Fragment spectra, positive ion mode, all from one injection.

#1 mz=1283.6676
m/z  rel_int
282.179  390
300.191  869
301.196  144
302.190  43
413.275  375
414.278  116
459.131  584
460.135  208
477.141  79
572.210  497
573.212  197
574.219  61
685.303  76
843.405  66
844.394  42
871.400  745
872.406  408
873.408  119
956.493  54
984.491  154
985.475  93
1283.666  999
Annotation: Tentatively Actinomycin Pip 2, Cc1c2oc3c(C)ccc(C(=O)NC4C(O)=NC(C(C)C)C(=O)N5CCCCC5C(=O)N(C)CC(=O)N(C)C(C(C)C)C(=O)OC4C)c3nc-2c(C(=O)NC2C(O)=NC(C(C)C)C(=O)N3CCCCC3C(=O)N(C)CC(=O)N(C)C(C(C)C)C(=O)OC2C)c(N)c1=O or a related isomer (C64H90N12O16, [M+H]+). Class: Peptidomimetics. Eluted at 24.3 min.

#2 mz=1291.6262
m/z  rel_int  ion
76.076  9  C3H10NO+
282.190  11
343.126  10
753.326  10
765.404  9
796.320  14
797.316  10
805.524  9
822.602  10
858.406  16
874.375  9
876.088  11
880.389  9
1065.435  9
1118.826  9
1178.542  61
1179.555  33
1181.561  10
1264.629  10  C62H87N11NaO16+ (HCN lost)
1285.591  10
1289.692  11
1291.632  999  precursor
Annotation: Tentatively Cactinomycin, CCC(C)C1NC(=O)C(NC(=O)c2c3nc4c(C(=O)NC5C(=O)NC(C(C)C)C(=O)N6CCCC6C(=O)N(C)CC(=O)N(C)C(C(C)C)C(=O)OC5C)ccc(C)c4oc-3c(C)c(=O)c2N)C(C)OC(=O)C(C(C)C)N(C)C(=O)CN(C)C(=O)C2CCCN2C1=O or a related isomer (C63H88N12O16, [M+Na]+). Class: Peptidomimetics. Another ion of the same compound would help confirm this. Eluted at 24.0 min.

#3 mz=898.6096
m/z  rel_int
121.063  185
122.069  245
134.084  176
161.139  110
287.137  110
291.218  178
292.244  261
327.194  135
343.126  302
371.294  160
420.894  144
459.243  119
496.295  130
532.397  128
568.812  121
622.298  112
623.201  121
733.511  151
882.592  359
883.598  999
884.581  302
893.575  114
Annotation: Low-mass fragments fit 161.139 C6H17N4O+. Eluted at 25.0 min.

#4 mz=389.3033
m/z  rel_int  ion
91.053  197  C7H7+
93.070  150  C7H9+
95.080  133
105.070  118  C8H9+
107.080  81
115.058  85
119.082  74
121.030  109
133.097  80
138.092  71
275.203  99
277.242  88
279.183  80
289.172  74
313.216  72
321.254  102  C24H33+ (CH8O3 lost)
353.254  74
356.305  99
370.201  100
371.293  999  C25H39O2+ (H2O lost)
372.301  573
386.372  82
Annotation: Tentative composition C25H41O3+. Eluted at 23.1 min.

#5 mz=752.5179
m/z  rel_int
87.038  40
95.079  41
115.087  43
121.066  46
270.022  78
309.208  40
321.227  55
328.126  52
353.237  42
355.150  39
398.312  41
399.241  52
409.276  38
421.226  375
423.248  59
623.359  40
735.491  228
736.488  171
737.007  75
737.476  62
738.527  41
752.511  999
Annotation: Precursor loses NH3 to 735.491. Low-mass fragments fit 115.087 C5H11N2O+. Formula candidates: C39H70N5O9+, score 0.14. Eluted at 24.2 min.

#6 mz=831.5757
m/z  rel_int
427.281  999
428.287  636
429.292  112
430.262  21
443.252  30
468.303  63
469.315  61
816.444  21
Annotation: Likely methyl (3alpha)-3-hydroxy-12-oxocholan-24-oate, COC(=O)CCC(C)C1CCC2C3CCC4CC(O)CCC4(C)C3CC(=O)C12C or a close isomer (C25H40O4, [2M+Na]+). Class: Steroids and steroid derivatives. Another ion of the same compound would help confirm this. Eluted at 23.6 min.

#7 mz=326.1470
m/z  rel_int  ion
105.059  25
140.046  66  C5H6N3O2+
167.061  98  C11H7N2+
185.077  60
266.129  999  C16H16N3O+ (C2H4O2 lost)
267.136  238
280.128  37
326.149  502  precursor
Annotation: Tentative composition C18H20N3O3+. Eluted at 22.5 min.

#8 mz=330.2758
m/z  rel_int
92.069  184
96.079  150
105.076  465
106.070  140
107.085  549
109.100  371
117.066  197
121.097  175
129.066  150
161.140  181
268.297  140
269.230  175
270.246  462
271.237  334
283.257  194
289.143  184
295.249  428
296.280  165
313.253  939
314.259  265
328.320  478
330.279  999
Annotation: Low-mass fragments fit 92.069 C3H10NO2+. Eluted at 22.9 min.

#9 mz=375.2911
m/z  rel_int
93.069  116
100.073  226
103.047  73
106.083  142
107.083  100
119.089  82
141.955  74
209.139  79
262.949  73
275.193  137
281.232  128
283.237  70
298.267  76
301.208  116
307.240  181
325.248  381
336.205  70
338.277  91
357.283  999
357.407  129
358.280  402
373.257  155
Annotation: Tentative composition C24H39O3+. Eluted at 23.7 min.

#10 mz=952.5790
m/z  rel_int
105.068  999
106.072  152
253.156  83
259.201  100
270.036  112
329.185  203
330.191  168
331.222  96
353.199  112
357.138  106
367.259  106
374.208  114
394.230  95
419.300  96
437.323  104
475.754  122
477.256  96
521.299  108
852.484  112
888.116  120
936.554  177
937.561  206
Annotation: No annotation. Eluted at 26.7 min.

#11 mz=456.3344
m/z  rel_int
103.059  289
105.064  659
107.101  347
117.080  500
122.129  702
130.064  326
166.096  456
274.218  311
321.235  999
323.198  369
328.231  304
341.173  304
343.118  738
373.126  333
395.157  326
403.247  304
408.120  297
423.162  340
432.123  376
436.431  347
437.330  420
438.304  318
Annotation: Low-mass fragments fit 105.064 C3H9N2O2+. Eluted at 24.5 min.

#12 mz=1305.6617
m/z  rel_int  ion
282.187  11
300.194  55
301.197  11
344.125  13
459.135  23
479.179  13
572.210  11
663.277  35
664.806  13
665.262  12
871.422  14
872.388  12
873.375  15
985.476  21
1192.574  25
1193.569  43
1233.444  12
1278.638  12  C63H89N11NaO16+ (HCN lost)
1284.650  23
1285.657  39
1286.682  15
1305.652  999  precursor
Annotation: Likely formula C64H90N12O16 ([M+Na]+, ion C64H90N12NaO16+). Class: Peptidomimetics. Another ion of the same compound would help confirm this. Eluted at 24.5 min.

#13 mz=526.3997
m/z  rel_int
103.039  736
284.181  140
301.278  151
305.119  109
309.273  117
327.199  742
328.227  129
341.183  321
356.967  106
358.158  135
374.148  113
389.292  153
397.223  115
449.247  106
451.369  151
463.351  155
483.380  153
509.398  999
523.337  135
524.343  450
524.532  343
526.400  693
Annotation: Precursor loses C2H5NO2 to 451.369. Eluted at 27.0 min.

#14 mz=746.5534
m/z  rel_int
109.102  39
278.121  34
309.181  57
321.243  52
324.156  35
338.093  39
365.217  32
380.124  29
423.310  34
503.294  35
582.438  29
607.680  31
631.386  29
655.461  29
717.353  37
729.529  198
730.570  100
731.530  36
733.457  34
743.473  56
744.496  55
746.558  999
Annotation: Precursor loses NH3 to 729.529. Low-mass fragments fit 109.102 C8H13+. Eluted at 26.6 min.

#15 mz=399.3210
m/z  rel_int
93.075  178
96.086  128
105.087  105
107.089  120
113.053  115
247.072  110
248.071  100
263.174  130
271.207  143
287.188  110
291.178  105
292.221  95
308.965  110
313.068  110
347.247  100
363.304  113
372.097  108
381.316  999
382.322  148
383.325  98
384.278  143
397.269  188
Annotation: Tentative composition C27H43O2+. A better scan would help confirm this. Eluted at 22.6 min.

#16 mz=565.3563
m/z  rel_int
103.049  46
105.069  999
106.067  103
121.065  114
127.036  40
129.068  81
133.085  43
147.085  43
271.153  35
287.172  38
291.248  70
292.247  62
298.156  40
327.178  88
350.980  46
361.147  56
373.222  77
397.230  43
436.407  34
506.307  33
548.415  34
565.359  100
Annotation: Unknown. Eluted at 23.2 min.

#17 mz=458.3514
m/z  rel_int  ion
91.050  21
93.060  21
107.081  31
118.079  56
121.061  77
122.072  20
133.087  52
277.212  137
278.220  42
291.243  73
293.189  21
315.181  999  C16H27O6+
316.179  73
317.198  29
319.216  23
335.252  32
441.322  269  C25H45O6+ (NH3 lost)
442.325  77
456.331  30
Annotation: Likely formula C25H44O6 ([M+NH4]+, ion C25H48NO6+). Eluted at 25.7 min.
Ranked candidates for C25H44O6 [M+NH4]+: CCCCCCC(C)(C)c1ccc(OCCOCCOCCOCCOCCO)cc1, p=25%; CCCCCCCCCc1ccc(OCCOCCOCCOCCOCCO)cc1, p=11%; CCCCCC(C)(CC)c1ccc(OCCOCCOCCOCCOCCO)cc1, p=4%; not listed, p=60%

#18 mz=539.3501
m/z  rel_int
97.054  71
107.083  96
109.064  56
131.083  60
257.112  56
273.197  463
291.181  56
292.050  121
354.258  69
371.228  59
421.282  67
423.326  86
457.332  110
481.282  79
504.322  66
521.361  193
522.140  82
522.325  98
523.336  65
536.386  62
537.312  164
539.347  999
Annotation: Precursor loses NH3 to 522.325. Eluted at 22.2 min.

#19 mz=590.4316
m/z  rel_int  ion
91.052  48  C7H7+
107.084  37
121.099  56  C9H13+
133.092  52
273.226  33
291.233  227  C19H31O2+
292.234  99
297.162  57  C23H21+
335.264  224
336.266  33
343.125  74
359.217  63
380.293  37
447.263  409
448.259  110
529.375  32
573.401  999  C31H57O9+ (NH3 lost)
574.400  602
575.412  114
576.421  32
588.478  66
590.427  735  precursor
Annotation: Tentative composition C31H60NO9+. Eluted at 25.2 min.

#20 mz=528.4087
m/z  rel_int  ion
105.066  190
107.086  74  C8H11+
133.086  71  C6H13O3+
141.169  53
272.018  47
273.229  60
283.171  128  C12H27O7+
327.202  88  C14H31O8+
340.286  69
341.218  59  C15H33O8+
371.230  365  C16H35O9+
372.230  77
427.295  65
467.353  126  C24H51O8+ (C2H7NO lost)
484.001  51
511.381  999  C26H55O9+ (NH3 lost)
512.378  140  C25H54NO9+ (CH4 lost)
513.378  88
514.382  57
525.306  70
526.320  90
528.401  300
Annotation: Likely formula C26H54O9 ([M+NH4]+, ion C26H58NO9+). Class: Organooxygen compounds. A better scan would help confirm this. Eluted at 23.5 min.
Ranked candidates for C26H54O9 [M+NH4]+: CCCCCCCCCCOCCOCCOCCOCCOCCOCCOCCOCCO, p=39%; CC(C)CCCCCCCOCCOCCOCCOCCOCCOCCOCCOCCO, p=4%; CCCCCC(CCC)COCCOCCOCCOCCOCCOCCOCCOCCO, p=4%; not listed, p=53%

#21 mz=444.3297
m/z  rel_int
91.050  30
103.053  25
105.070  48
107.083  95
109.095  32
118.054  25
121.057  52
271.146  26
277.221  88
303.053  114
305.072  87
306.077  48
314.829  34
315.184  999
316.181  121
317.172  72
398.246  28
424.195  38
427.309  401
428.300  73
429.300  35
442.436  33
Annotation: Tentative composition C24H46NO6+. The call may need more than this one scan. Some main peaks are unassigned, so the spectrum may be mixed. Eluted at 24.0 min.

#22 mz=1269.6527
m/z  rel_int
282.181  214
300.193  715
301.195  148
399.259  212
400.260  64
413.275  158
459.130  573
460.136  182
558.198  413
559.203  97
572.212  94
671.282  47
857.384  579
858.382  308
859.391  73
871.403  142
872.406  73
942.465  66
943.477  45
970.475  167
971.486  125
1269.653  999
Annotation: Tentatively Cactinomycin, CCC(C)C1NC(=O)C(NC(=O)c2c3nc4c(C(=O)NC5C(=O)NC(C(C)C)C(=O)N6CCCC6C(=O)N(C)CC(=O)N(C)C(C(C)C)C(=O)OC5C)ccc(C)c4oc-3c(C)c(=O)c2N)C(C)OC(=O)C(C(C)C)N(C)C(=O)CN(C)C(=O)C2CCCN2C1=O or a related isomer (C63H88N12O16, [M+H]+). Class: Peptidomimetics. Eluted at 23.9 min.

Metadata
Species: Bacteria (unidentified marine isolate)
MS platform: micrOTOF-Q II
Study design: Marine bacteria isolates were grown in A1 liquid medium and extracted with ethyl acetate for molecular networking. Isolates are annotated with insecticidal and cytotoxic activity and origin.
Sample: material: bacterial culture extract; medium: A1 liquid medium; extract: ethyl acetate; insecticidal activity class: C; method: C18 reverse phase, ESI positive, micrOTOF-Q II
Study: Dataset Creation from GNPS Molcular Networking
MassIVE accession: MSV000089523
